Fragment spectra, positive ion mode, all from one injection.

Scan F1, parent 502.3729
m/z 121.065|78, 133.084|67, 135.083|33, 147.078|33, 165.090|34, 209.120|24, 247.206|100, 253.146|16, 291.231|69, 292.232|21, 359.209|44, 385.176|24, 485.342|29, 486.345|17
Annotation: Ion formula C27H52NO7+; adduct and structure open. A better scan would help confirm this. Retention 442 s.

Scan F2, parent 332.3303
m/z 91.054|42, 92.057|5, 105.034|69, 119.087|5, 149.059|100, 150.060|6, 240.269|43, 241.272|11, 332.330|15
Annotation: Best ion formula, uncertain: C23H42N+. Much of the strong signal is not assigned to this ion. Retention 445 s.

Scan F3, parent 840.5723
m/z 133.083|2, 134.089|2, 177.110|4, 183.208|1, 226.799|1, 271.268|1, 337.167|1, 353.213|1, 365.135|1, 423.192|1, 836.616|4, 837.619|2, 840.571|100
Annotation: Best ion formula, uncertain: C46H83NO10P+. A better scan would help confirm this. Retention 448 s.

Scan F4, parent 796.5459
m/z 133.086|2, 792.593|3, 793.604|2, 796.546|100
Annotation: Best ion formula, uncertain: C44H79NO9P+. A better scan would help confirm this. Retention 449 s.

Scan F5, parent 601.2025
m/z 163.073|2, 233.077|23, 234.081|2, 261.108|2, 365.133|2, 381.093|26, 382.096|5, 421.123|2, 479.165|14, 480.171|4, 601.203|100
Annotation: Best ion formula, uncertain: C32H34NaO10+. A better scan would help confirm this. Confidence 0.81. Retention 451 s.

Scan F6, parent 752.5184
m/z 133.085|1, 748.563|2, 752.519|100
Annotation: Best ion formula, uncertain: C42H75NO8P+. A better scan would help confirm this. Retention 451 s.

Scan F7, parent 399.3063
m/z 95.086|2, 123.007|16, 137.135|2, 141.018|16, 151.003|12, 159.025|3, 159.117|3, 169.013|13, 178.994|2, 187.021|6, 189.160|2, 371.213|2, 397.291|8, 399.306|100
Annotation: By mass alone: 159.117 C12H15+, 95.086 C7H11+. Retention 452 s.

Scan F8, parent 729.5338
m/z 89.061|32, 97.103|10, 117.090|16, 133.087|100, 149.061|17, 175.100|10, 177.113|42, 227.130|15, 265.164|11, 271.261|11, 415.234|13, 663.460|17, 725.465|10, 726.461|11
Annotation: Ion C37H77O13+, likely [M+H]+ of C37H76O13; structure open. Retention 452 s.

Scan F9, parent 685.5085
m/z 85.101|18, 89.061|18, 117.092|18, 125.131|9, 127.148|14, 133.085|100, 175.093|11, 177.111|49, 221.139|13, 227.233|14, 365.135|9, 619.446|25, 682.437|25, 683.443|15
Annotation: Ion C35H73O12+, likely [M+H]+ of C35H72O12; structure open. Class: Organooxygen compounds. Confidence 0.75. Retention 453 s.
Ranked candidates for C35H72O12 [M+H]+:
CCCCCCCCCCCCCOCCOCCOCCOCCOCCOCCOCCOCCOCCOCCOCCO: 0.15
CC(C)CCCCCCCCCCOCCOCCOCCOCCOCCOCCOCCOCCOCCOCCOCCO: 0.03
not listed: 0.82

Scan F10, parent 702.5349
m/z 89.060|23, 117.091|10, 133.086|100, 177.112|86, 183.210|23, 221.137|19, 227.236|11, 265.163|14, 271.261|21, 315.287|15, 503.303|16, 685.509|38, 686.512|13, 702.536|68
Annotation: Ion C35H76NO12+, likely [M+NH4]+ of C35H72O12; structure open. Class: Organooxygen compounds. Confidence 0.79. Retention 455 s.
Ranked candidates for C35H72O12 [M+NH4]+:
CCCCCCCCCCCCCOCCOCCOCCOCCOCCOCCOCCOCCOCCOCCOCCO: 0.32
CC(C)CCCCCCCCCCOCCOCCOCCOCCOCCOCCOCCOCCOCCOCCOCCO: 0.04
not listed: 0.64

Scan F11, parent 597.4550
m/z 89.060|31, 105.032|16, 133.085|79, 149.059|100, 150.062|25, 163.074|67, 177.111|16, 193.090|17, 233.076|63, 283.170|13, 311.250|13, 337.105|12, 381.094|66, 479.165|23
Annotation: Best ion formula, uncertain: C31H65O10+. A better scan would help confirm this. Retention 456 s.

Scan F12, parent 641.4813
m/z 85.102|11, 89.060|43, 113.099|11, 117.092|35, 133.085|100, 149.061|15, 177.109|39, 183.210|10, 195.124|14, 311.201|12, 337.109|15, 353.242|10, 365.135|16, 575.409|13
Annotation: Ion C33H69O11+, likely [M+H]+ of C33H68O11; structure open. Confidence 0.75. Retention 456 s.
Ranked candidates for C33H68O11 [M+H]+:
C13-Alcohol-10-ethoxylate, CCCCCCCCCCCCCOCCOCCOCCOCCOCCOCCOCCOCCOCCOCCO: 0.29
not listed: 0.71

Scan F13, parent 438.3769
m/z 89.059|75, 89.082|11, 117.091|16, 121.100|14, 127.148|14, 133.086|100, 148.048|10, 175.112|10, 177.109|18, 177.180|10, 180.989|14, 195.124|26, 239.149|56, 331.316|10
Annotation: Best ion formula, uncertain: C23H52NO6+. Confidence 0.58. Retention 457 s.
Ranked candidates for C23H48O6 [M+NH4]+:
2-[2-[2-[2-(2-tridecoxyethoxy)ethoxy]ethoxy]ethoxy]ethanol, CCCCCCCCCCCCCOCCOCCOCCOCCOCCO: 0.37
not listed: 0.63

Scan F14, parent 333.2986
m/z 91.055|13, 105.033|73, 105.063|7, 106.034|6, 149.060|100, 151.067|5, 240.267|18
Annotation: Best ion formula, uncertain: C19H41O4+. A better scan would help confirm this. Retention 459 s.

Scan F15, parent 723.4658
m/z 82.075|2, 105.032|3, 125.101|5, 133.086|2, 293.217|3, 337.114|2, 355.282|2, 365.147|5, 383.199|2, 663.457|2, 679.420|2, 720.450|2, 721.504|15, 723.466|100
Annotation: By mass alone: 133.086 C6H13O3+. Retention 461 s.

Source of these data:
Species: Homo sapiens
Instrument: maXis
Study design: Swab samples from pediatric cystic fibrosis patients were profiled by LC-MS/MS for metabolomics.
Clinical group: pediatric cystic fibrosis
Method: maXis LC-MS/MS
Title: Pediatric CF samples
